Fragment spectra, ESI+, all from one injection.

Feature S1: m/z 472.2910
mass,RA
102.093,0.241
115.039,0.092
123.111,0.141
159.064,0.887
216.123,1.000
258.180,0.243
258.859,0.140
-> Fragments with one fitting formula: 102.093 C5H12NO+. Ranked ion formulas (unconfirmed): C24H42NO8+ (score 0.26, explains 81%). Observed at 1269 s.

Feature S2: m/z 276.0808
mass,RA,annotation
83.083,0.076,
93.122,0.025,
155.105,0.080,
173.097,0.074,C12H13O+ (loss of CHN3OS)
185.112,0.043,
210.067,0.138,
215.052,0.188,
216.031,0.058,
231.052,0.074,
242.029,0.110,
243.037,0.118,
244.052,0.768,C12H10N3OS+ (loss of CH4O)
258.071,0.206,C13H12N3OS+ (loss of H2O)
276.081,1.000,C13H14N3O2S+ (precursor)
-> [M+H]+ of C13H13N3O2S; best candidate, uncertain: Collismycin A, COc1cc(-c2ccccn2)nc(C=NO)c1SC. Class: Pyridines and derivatives. Estimated probability 0.67. Observed at 1312 s.
Ranked candidates for C13H13N3O2S [M+H]+: Collismycin A, COc1cc(-c2ccccn2)nc(C=NO)c1SC (67%); something else (33%)

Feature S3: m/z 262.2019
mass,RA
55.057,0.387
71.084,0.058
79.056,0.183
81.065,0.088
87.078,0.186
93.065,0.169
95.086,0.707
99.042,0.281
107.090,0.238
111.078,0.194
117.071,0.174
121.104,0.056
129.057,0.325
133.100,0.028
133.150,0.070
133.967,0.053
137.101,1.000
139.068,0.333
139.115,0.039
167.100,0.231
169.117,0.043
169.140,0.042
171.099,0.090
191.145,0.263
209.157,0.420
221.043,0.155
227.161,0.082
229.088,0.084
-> Ion formula C13H28NO4+; adduct and structure open. Another ion of the same compound would help confirm this. Much of the strong signal is not assigned to this ion. Observed at 1227 s.

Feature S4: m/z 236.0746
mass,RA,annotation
77.037,0.412,C6H5+ (loss of C6H9NO2S)
81.067,0.215,
140.994,1.000,
219.048,0.984,C12H11O2S+ (loss of NH3)
221.210,0.082,
-> Tentative composition C12H14NO2S+. Another ion of the same compound would help confirm this. Estimated probability 0.87. Observed at 1234 s.

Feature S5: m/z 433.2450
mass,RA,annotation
69.032,0.358,C4H5O+
83.035,0.091,
83.085,0.108,C6H11+
97.101,0.332,C7H13+
109.105,0.112,
125.099,1.000,
153.082,0.043,
171.101,0.669,C9H15O3+
227.126,0.215,C12H19O4+
245.150,0.139,
293.072,0.139,
-> Tentative composition C21H37O9+. Another ion of the same compound would help confirm this. Estimated probability 0.70. Observed at 1309 s.

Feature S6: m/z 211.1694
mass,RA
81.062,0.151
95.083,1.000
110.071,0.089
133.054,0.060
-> Tentative composition C13H23O2+. Much of the strong signal is not assigned to this ion. Observed at 1306 s.

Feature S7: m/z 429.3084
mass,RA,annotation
86.094,0.315,
157.135,1.000,C8H17N2O+
216.119,0.218,
229.128,0.085,C9H17N4O3+
-> C21H41N4O5+; most likely C21H40N4O5 as [M+H]+. No structure assigned. Class: Polypeptides. This scan alone may not settle the call. Estimated probability 0.86. Observed at 1261 s.

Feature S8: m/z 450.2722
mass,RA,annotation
55.054,0.085,C4H7+
67.056,0.071,C5H7+
83.085,0.458,C6H11+
93.068,0.148,
97.101,0.636,C7H13+
101.096,0.032,
107.089,0.026,
108.084,0.075,
125.095,0.605,C8H13O+
171.100,0.443,C9H15O3+
227.129,1.000,C12H19O4+
245.139,0.388,C12H21O5+
415.221,0.195,
-> Tentative composition C21H40NO9+. Observed at 1317 s.

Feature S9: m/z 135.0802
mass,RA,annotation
91.055,1.000,C7H7+ (loss of C2H4O)
105.068,0.145,C8H9+ (loss of CH2O)
107.085,0.715,C8H11+ (loss of CO)
135.079,0.078,C9H11O+ (precursor)
-> C9H11O+; most likely C9H10O as [M+H]+. No structure assigned. Class: Benzene and substituted derivatives. Estimated probability 0.84. Observed at 1250 s.
Ranked candidates for C9H10O [M+H]+: 3,4-Dimethylbenzaldehyde, Cc1ccc(C=O)cc1C (15%); 2,4-Dimethylbenzaldehyde, Cc1ccc(C=O)c(C)c1 (7%); 3,5-Dimethylbenzaldehyde, Cc1cc(C)cc(C=O)c1 (4%); something else (74%)

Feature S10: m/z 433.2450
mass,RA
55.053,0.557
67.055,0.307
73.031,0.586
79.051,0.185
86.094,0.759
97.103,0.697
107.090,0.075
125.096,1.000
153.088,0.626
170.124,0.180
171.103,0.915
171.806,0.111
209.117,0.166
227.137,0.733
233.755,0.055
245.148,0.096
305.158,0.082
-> Ion formula C21H37O9+; adduct and structure open. This scan alone may not settle the call. Much of the strong signal is not assigned to this ion. Observed at 1294 s.

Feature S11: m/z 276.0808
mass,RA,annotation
155.051,0.072,
158.052,0.106,
197.065,0.097,
210.066,0.020,
217.042,0.106,C11H9N2OS+ (loss of C2H5NO)
229.049,0.039,
231.059,0.178,C12H11N2OS+ (loss of CH3NO)
244.052,1.000,C12H10N3OS+ (loss of CH4O)
247.828,0.023,
258.068,0.303,C13H12N3OS+ (loss of H2O)
258.771,0.024,
269.166,0.109,
276.080,0.744,C13H14N3O2S+ (precursor)
-> Tentatively Collismycin A, COc1cc(-c2ccccn2)nc(C=NO)c1SC or a related isomer (C13H13N3O2S, [M+H]+). Class: Pyridines and derivatives. Estimated probability 0.68. Observed at 1273 s.
Ranked candidates for C13H13N3O2S [M+H]+: Collismycin A, COc1cc(-c2ccccn2)nc(C=NO)c1SC (34%); something else (66%)

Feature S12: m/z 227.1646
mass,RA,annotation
55.056,0.452,
57.891,0.094,
69.069,1.000,C5H9+ (loss of C8H14O3)
83.084,0.100,C6H11+ (loss of C7H12O3)
95.086,0.876,C7H11+ (loss of C6H12O3)
95.132,0.053,
107.079,0.131,
109.099,0.131,C8H13+ (loss of C5H10O3)
111.120,0.065,
119.089,0.278,
123.080,0.236,C8H11O+ (loss of C5H12O2)
131.082,0.768,
135.116,0.186,C10H15+ (loss of C3H8O3)
139.076,0.238,C8H11O2+ (loss of C5H12O)
148.929,0.080,
157.086,0.341,C8H13O3+ (loss of C5H10)
165.132,0.285,
169.188,0.145,
209.154,0.667,C13H21O2+ (loss of H2O)
-> Tentative composition C13H23O3+. Estimated probability 0.81. Observed at 1232 s.

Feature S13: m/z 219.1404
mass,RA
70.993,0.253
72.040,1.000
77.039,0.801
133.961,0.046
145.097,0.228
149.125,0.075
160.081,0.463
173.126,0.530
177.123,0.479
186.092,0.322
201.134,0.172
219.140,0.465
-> Tentative composition C14H19O2+. This scan alone may not settle the call. Much of the strong signal is not assigned to this ion. Observed at 1295 s.

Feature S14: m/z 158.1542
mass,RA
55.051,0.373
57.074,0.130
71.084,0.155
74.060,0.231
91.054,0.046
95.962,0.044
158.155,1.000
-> C9H20NO+; most likely C9H19NO as [M+H]+. No structure assigned. Observed at 1256 s.

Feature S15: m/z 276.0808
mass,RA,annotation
53.038,0.024,C4H5+
147.110,0.013,
210.072,0.079,
212.074,0.135,
213.045,0.066,
215.029,0.055,C11H7N2OS+ (loss of C2H7NO)
216.043,0.031,
216.074,0.027,C11H10N3O2+ (loss of C2H4S)
228.022,0.028,C11H6N3OS+ (loss of C2H8O)
231.050,0.044,
239.063,0.089,
244.054,0.602,C12H10N3OS+ (loss of CH4O)
245.948,0.021,
258.071,0.213,C13H12N3OS+ (loss of H2O)
262.245,0.014,
276.082,1.000,C13H14N3O2S+ (precursor)
-> [M+H]+ of C13H13N3O2S, probably Collismycin A, COc1cc(-c2ccccn2)nc(C=NO)c1SC. Estimated probability 0.81. Observed at 1286 s.
Ranked candidates for C13H13N3O2S [M+H]+: Collismycin A, COc1cc(-c2ccccn2)nc(C=NO)c1SC (81%); something else (19%)

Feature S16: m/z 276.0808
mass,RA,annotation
51.068,0.030,
77.039,0.036,
104.051,0.057,
134.006,0.105,C7H4NS+ (loss of C6H10N2O2)
173.064,0.139,
201.038,0.120,C12H9OS+ (loss of CH5N3O)
202.079,0.036,
203.059,0.045,
210.061,0.170,
231.055,0.135,
242.039,0.038,
243.044,0.276,
244.054,1.000,C12H10N3OS+ (loss of CH4O)
258.092,0.092,
-> [M+H]+ of C13H13N3O2S, probably Collismycin A, COc1cc(-c2ccccn2)nc(C=NO)c1SC. Estimated probability 0.81. Observed at 1234 s.
Ranked candidates for C13H13N3O2S [M+H]+: Collismycin A, COc1cc(-c2ccccn2)nc(C=NO)c1SC (81%); something else (19%)

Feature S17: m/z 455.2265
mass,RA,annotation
55.052,0.259,
71.047,0.258,C4H7O+
81.070,0.576,C6H9+
91.050,0.483,
93.072,0.204,
95.083,0.539,
109.100,0.997,
127.076,0.157,C7H11O2+
175.143,1.000,
193.152,0.585,
284.091,0.075,
455.221,0.528,C21H36NaO9+ (precursor)
-> Tentative composition C21H36NaO9+. Observed at 1315 s.

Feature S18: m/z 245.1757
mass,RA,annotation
55.054,0.974,C4H7+ (loss of C9H18O4)
67.054,0.115,C5H7+ (loss of C8H18O4)
69.067,0.376,
71.084,0.178,C5H11+ (loss of C8H14O4)
79.051,0.085,
81.069,0.873,C6H9+ (loss of C7H16O4)
81.997,0.083,
95.084,1.000,C7H11+ (loss of C6H14O4)
96.040,0.078,
97.059,0.354,
107.081,0.594,
109.099,0.553,C8H13+ (loss of C5H12O4)
111.079,0.406,C7H11O+ (loss of C6H14O3)
117.068,0.268,C9H9+ (loss of C4H16O4)
119.082,0.149,
121.104,0.469,
123.115,0.203,C9H15+ (loss of C4H10O4)
129.055,0.065,C6H9O3+ (loss of C7H16O)
131.081,0.144,
135.120,0.612,
137.135,0.174,
149.094,0.324,C10H13O+ (loss of C3H12O3)
157.082,0.299,
167.113,0.531,
171.100,0.152,C9H15O3+ (loss of C4H10O)
185.118,0.373,C10H17O3+ (loss of C3H8O)
209.147,0.479,
209.871,0.168,
-> Tentative composition C13H25O4+. Estimated probability 0.87. Observed at 1230 s.

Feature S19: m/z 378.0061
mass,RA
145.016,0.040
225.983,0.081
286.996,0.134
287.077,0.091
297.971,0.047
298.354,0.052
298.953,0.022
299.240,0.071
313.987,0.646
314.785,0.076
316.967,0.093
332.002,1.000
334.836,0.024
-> Neutral losses: CH2O2 to 332.002, CH2O2 + H2O to 313.987. Ranked ion formulas (unconfirmed): C10H8N3O13+ (score 0.38, explains 71%). Observed at 1279 s.

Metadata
Organism: Nocardia sp.
Acquired on: 6530A Q-TOF LC/MS
Latitude and longitude as deposited: 26.59 N, 102.03 W
Strain: CC227C
Study: Mexican Actinobacterial Isolates
